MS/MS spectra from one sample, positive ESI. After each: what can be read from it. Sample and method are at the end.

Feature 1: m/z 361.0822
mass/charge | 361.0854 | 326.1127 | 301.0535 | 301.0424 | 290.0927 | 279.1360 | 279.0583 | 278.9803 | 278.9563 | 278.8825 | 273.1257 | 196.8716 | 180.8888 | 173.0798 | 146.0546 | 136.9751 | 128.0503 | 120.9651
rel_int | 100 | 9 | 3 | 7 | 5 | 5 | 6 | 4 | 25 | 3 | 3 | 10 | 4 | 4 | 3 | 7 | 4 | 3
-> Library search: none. Formula: undetermined. Fragments with one fitting formula: 128.0503 C9H6N+. Observed at 25 s.

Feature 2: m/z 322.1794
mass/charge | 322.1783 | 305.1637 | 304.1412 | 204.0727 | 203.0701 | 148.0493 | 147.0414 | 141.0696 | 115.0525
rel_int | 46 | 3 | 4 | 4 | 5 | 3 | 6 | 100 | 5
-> Ion formula probably C21H24NO2+. Estimated probability 0.81. Observed at 28 s.
Annotated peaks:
141.0696 = C11H9+
322.1783 = precursor

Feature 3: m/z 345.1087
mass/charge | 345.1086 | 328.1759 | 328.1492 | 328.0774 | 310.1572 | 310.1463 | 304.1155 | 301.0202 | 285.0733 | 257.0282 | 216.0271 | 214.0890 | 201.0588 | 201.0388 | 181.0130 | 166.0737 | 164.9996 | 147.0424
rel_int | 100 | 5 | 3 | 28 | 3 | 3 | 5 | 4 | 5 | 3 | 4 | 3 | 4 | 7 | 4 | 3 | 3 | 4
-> Ion formula probably C20H18NaO4+. This ion alone may not settle the call. Observed at 29 s.

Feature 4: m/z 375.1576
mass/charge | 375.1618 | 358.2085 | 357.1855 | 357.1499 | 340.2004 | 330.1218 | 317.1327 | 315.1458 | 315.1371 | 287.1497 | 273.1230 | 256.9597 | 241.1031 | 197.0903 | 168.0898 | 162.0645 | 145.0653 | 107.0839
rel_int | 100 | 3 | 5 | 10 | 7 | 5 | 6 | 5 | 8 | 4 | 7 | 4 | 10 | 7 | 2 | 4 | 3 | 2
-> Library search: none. Formula: undetermined. Precursor loses H2O to 357.1499, C2H4O2 to 315.1371. Observed at 31 s.

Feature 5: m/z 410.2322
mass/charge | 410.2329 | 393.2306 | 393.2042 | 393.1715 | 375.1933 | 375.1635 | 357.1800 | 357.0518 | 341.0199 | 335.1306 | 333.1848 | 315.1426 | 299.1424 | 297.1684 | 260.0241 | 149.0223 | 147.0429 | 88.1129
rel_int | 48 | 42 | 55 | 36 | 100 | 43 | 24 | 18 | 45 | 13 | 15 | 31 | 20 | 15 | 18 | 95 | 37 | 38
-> Ion formula probably C25H32NO4+. Estimated probability 0.66. Observed at 32 s.
Annotated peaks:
88.1129 = C5H14N+
147.0429 = C9H7O2+
149.0223 = C8H5O3+
299.1424 = C22H19O+
333.1848 = C23H25O2+
375.1933 = C25H27O3+
393.2042 = C25H29O4+
393.2306 = C25H31NO3+•
410.2329 = precursor

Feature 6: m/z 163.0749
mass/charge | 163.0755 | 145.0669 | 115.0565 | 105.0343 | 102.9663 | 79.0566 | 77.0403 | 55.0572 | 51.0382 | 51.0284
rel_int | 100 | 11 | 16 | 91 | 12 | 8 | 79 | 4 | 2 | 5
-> Ion formula probably C10H11O2+. May be an in-source fragment. Observed at 32 s.

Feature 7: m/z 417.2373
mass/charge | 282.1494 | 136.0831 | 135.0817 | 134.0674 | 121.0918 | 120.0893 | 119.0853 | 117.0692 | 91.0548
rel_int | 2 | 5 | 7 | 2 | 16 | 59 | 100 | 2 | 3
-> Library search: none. Tentative formulas, best first: C23H33N2O5+ (score 0.28, explains 74%). Fragments with one fitting formula: 119.0853 C9H11+. Observed at 38 s.

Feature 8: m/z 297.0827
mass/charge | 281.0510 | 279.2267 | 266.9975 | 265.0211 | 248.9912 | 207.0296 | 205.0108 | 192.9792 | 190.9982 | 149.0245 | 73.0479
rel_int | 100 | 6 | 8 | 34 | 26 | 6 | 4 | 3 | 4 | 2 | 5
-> Reads as siloxane background ion. Estimated probability 0.95. Observed at 58 s.

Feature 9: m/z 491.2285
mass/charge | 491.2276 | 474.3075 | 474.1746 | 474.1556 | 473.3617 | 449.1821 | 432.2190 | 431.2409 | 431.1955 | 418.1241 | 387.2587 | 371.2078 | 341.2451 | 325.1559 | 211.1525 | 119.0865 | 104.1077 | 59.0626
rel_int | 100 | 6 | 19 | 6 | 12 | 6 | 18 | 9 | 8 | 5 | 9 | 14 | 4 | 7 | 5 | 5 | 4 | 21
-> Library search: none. Formula: undetermined. Precursor loses C3H6 to 449.1821. Fragments with one fitting formula: 119.0865 C9H11+, 104.1077 C5H14NO+. Observed at 62 s.

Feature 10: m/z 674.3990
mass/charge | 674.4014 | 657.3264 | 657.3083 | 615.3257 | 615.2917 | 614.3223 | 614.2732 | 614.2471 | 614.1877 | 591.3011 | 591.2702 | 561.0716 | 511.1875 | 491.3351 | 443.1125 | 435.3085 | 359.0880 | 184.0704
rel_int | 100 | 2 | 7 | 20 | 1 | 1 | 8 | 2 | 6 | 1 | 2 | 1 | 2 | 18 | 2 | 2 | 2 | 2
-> Ion formula probably C32H62NNaO10P+. Likely class: Glycerophospholipids. Estimated probability 0.66. Observed at 74 s.
Annotated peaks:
615.3257 = C29H53NaO10P+
674.4014 = precursor

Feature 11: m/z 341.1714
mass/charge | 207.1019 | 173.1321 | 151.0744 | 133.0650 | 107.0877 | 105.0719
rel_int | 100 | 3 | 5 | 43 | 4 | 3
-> Ion C21H25O4+, likely [M+H]+ of C21H24O4; structure open. Estimated probability 0.75. Observed at 76 s.
Annotated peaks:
133.0650 = C9H9O+
151.0744 = C9H11O2+
207.1019 = C12H15O3+
Chance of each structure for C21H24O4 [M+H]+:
Bisphenol A diglycidyl ether, CC(C)(c1ccc(OCC2CO2)cc1)c1ccc(OCC2CO2)cc1: 0.16
other: 0.84

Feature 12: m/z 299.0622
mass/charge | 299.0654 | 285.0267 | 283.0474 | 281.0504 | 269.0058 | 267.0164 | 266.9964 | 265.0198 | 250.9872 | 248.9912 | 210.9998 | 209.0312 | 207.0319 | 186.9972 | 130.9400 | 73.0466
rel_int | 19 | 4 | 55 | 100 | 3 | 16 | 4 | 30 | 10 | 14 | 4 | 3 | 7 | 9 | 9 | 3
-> Reads as siloxane background ion. Estimated probability 0.95. Observed at 87 s.

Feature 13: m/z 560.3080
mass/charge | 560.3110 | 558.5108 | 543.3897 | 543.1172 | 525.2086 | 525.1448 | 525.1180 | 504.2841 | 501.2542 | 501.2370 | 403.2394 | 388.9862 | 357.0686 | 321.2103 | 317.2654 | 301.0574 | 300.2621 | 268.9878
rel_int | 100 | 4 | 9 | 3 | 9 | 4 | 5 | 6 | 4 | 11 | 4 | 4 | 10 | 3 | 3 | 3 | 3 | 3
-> Ion formula probably C26H52KNO7P+. A better scan would help confirm this. Observed at 110 s.

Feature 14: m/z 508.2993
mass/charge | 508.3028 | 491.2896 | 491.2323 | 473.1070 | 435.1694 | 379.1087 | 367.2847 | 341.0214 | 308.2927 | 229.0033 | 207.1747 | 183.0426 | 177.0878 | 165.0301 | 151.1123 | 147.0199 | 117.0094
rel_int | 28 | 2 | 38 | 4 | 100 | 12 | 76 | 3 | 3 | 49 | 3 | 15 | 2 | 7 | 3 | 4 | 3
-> Ion formula C24H47NO8P+; adduct and structure open. Observed at 115 s.

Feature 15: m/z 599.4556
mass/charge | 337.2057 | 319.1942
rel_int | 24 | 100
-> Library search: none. Tentative formulas, best first: C40H59N2O2+ (score 0.11, explains 82%). Observed at 116 s.

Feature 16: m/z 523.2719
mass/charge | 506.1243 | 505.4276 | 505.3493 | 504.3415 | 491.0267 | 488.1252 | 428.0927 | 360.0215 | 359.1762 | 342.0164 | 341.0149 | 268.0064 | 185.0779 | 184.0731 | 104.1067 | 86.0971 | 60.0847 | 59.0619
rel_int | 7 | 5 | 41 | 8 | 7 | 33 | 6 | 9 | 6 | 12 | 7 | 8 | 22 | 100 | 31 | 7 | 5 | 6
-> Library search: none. Formula: undetermined. Fragments with one fitting formula: 104.1067 C5H14NO+, 86.0971 C5H12N+. Observed at 118 s.

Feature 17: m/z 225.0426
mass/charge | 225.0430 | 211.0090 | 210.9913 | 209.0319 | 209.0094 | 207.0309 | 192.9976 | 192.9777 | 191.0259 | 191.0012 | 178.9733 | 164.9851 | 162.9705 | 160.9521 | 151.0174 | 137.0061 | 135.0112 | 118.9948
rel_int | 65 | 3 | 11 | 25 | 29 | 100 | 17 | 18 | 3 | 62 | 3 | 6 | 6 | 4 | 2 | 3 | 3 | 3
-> Reads as siloxane background ion. Estimated probability 0.95. Observed at 129 s.

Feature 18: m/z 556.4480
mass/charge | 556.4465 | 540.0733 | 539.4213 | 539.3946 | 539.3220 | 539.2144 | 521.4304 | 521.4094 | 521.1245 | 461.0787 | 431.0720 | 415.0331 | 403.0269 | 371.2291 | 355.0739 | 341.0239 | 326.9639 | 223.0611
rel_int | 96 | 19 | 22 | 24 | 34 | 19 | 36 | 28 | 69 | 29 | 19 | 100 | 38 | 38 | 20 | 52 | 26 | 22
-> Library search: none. Formula: undetermined. Precursor loses NH3 to 539.4213. Observed at 140 s.

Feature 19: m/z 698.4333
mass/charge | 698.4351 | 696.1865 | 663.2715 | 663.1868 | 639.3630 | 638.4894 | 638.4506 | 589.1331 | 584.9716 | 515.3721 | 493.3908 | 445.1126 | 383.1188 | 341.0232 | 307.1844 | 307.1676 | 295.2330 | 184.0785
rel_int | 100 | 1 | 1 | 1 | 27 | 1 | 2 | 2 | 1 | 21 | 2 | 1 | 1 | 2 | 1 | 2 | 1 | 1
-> Ion formula probably C35H66NNaO9P+. Estimated probability 0.72. Observed at 151 s.
Annotated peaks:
639.3630 = C32H57NaO9P+
698.4351 = precursor

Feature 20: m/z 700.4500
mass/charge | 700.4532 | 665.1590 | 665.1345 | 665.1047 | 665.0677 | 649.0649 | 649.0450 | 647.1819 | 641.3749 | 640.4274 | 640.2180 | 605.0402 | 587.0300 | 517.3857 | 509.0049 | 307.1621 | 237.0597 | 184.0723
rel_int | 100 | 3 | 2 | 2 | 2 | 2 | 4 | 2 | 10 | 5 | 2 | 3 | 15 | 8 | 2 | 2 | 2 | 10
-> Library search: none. Formula: undetermined. Precursor loses C3H9N to 641.3749, C2H4O2 to 640.4274. Observed at 152 s.

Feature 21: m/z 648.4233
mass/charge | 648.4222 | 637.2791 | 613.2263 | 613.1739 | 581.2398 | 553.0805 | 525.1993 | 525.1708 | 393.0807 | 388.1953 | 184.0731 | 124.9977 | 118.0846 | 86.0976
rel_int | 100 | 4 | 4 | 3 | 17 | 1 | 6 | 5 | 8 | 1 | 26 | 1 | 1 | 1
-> Ion formula probably C33H63NO9P+. Observed at 158 s.

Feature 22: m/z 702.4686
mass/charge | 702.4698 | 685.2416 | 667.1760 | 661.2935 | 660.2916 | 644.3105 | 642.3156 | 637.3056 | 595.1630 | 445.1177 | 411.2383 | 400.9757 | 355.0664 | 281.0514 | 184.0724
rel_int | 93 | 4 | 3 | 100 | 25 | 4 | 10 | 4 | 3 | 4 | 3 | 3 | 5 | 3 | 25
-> Ion formula probably C37H69NO9P+. Much of the strong signal is not assigned to this ion. Observed at 164 s.

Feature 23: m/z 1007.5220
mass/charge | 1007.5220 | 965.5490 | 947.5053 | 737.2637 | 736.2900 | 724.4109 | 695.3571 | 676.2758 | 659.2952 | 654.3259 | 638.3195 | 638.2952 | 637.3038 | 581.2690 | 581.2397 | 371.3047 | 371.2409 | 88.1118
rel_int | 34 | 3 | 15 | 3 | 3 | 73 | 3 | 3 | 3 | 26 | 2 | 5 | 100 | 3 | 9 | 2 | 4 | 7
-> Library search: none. Formula: undetermined. Precursor loses C2H4O2 to 947.5053. Fragments with one fitting formula: 88.1118 C5H14N+. Observed at 165 s.

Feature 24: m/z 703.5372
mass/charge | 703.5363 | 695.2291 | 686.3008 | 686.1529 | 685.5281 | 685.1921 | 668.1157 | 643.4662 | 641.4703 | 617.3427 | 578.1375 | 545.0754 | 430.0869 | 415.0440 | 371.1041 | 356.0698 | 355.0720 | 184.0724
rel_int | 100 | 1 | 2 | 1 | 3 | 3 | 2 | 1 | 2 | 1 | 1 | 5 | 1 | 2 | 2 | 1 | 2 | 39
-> Ion formula probably C38H76N2O7P+. Estimated probability 0.76. Observed at 180 s.
Annotated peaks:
184.0724 = C5H15NO4P+
685.5281 = C38H74N2O6P+
703.5363 = precursor

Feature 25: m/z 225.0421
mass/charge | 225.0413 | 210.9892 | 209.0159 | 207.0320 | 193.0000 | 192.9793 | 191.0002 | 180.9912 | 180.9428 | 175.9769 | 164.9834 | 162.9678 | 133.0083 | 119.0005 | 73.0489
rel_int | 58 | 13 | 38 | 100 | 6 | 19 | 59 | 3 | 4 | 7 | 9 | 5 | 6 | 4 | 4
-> Reads as siloxane background ion. A better scan would help confirm this. Estimated probability 0.93. Observed at 183 s.

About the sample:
Run type: pooled QC
Dataset: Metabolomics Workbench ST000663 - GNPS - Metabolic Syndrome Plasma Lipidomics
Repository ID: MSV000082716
